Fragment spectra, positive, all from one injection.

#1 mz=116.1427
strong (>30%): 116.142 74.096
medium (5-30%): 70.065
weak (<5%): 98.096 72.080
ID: C7H18N+; most likely C7H17N as [M+H]+. No structure assigned. Class: Organonitrogen compounds. Estimated probability 0.89. RT 4.5 min.
Chance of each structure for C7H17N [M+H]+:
  Butylisopropylamine, CCCCNC(C)C 0.17
  methanidyl(dipropyl)azanium, [CH2-][NH+](CCC)CCC 0.03
  none of these 0.80
Fragment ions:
  74.096: C4H12N+ (loss of C3H6)
  116.142: precursor

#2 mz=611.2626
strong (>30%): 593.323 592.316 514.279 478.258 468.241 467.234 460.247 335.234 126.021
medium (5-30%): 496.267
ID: C26H47N2O10S2+; most likely C26H43NO10S2 as [M+NH4]+. No structure assigned. A better scan would help confirm this. Estimated probability 0.71. RT 4.6 min.
Fragment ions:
  126.021: C2H8NO3S+
  460.247: C23H40O7S+•
  468.241: C21H42NO6S2+
  514.279: C26H44NO7S+ (loss of H3NO3S)

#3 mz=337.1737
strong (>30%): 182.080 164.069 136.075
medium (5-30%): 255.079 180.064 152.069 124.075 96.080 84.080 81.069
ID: Ion formula probably C17H25N2O5+. Another ion of the same compound would help confirm this. Estimated probability 0.87. RT 4.5 min.
Fragment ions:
  81.069: C6H9+
  84.080: C5H10N+
  96.080: C6H10N+
  124.075: C7H10NO+
  136.075: C8H10NO+
  152.069: C8H10NO2+
  164.069: C9H10NO2+
  180.064: C9H10NO3+
  182.080: C9H12NO3+

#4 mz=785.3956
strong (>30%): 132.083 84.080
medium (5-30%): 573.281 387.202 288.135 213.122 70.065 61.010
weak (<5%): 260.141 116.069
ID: C38H57N8O8S+; most likely C38H56N8O8S as [M+H]+. No structure assigned. Estimated probability 0.79. RT 4.5 min.
Chance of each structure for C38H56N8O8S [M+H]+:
  CSCCC(C(=O)NC(CCC(N)=O)C(=O)NC(C(=O)NC(Cc1c[nH]c2ccccc12)C(=O)N1CCCC1C(=O)N1CCCC1C(=O)O)C(C)C)N(C)C (in silico) 0.10
  none of these 0.90
Fragment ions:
  61.010: C2H5S+
  70.065: C4H8N+
  84.080: C5H10N+
  132.083: C6H14NS+

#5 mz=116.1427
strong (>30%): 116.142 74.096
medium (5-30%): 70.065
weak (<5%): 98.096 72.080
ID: C7H18N+; most likely C7H17N as [M+H]+. No structure assigned. Class: Organonitrogen compounds. Estimated probability 0.89. RT 4.5 min.
Chance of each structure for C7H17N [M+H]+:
  Butylisopropylamine, CCCCNC(C)C 0.17
  methanidyl(dipropyl)azanium, [CH2-][NH+](CCC)CCC 0.03
  none of these 0.80
Fragment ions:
  74.096: C4H12N+ (loss of C3H6)
  116.142: precursor

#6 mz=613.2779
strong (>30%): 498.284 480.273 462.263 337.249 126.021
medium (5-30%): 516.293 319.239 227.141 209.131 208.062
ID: [M+NH4]+ of C26H45NO10S2; a weak lead is 3-Sulfocholyltaurine, CC(CCC(=O)NCCS(=O)(=O)O)C1CCC2C3C(O)CC4CC(OS(=O)(=O)O)CCC4(C)C3CC(O)C12C or something close to it. Class: Steroids and steroid derivatives. Estimated probability 0.52. RT 4.5 min.
Chance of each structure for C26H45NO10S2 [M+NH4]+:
  3-Sulfocholyltaurine, CC(CCC(=O)NCCS(=O)(=O)O)C1CCC2C3C(O)CC4CC(OS(=O)(=O)O)CCC4(C)C3CC(O)C12C 0.26
  CC(CCC(=O)NCCS(=O)(=O)O)C1CCC2C3C(OS(=O)(=O)O)CC4CC(O)CCC4(C)C3CC(O)C12C 0.16
  none of these 0.58
Fragment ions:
  126.021: C2H8NO3S+
  208.062: C7H14NO4S+
  227.141: C16H19O+
  516.293: C26H46NO7S+ (loss of H3NO3S)

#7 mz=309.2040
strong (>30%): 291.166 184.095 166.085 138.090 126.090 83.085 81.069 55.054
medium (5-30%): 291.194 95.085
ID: Losses from the precursor: H2O to 291.194. Low-mass fragments fit 95.085 C7H11+, 83.085 C6H11+, 81.069 C6H9+, 55.054 C4H7+. RT 4.5 min.

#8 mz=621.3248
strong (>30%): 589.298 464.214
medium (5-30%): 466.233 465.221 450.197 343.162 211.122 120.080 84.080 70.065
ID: C34H45N4O7+; most likely C34H44N4O7 as [M+H]+. No structure assigned. A better scan would help confirm this. Estimated probability 0.74. RT 4.6 min.
Chance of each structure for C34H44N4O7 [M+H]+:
  CCC1=C(C)C(Cc2[nH]c(C=C3N=C(C=C4NC(=O)C(C)C4C(C)OC)C(C)=C3CCC(=O)O)c(CCC(=O)O)c2C)NC1=O (in silico) 0.06
  CCC1=C(C)C(=O)NC1Cc1[nH]c(C=C2N=C(C=C3NC(=O)C(C)C3C(C)OC)C(C)=C2CCC(=O)O)c(CCC(=O)O)c1C (in silico) 0.04
  none of these 0.90
Fragment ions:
  70.065: C4H8N+
  84.080: C5H10N+
  120.080: C8H10N+
  211.122: C14H15N2+
  343.162: C19H23N2O4+
  450.197: C25H28N3O5+
  464.214: C26H30N3O5+
  465.221: C26H31N3O5+•
  466.233: C31H32NO3+
  589.298: C33H41N4O6+ (loss of CH4O)

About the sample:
Species: Mus musculus
Mass spectrometer: Q Exactive
Study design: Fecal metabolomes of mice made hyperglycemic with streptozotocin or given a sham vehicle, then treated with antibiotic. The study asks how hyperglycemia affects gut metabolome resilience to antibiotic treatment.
Strain: C57BL/6J
Material: feces
Method: Q Exactive
Title: Hyperglycemic Gut Antibiotic Resilience
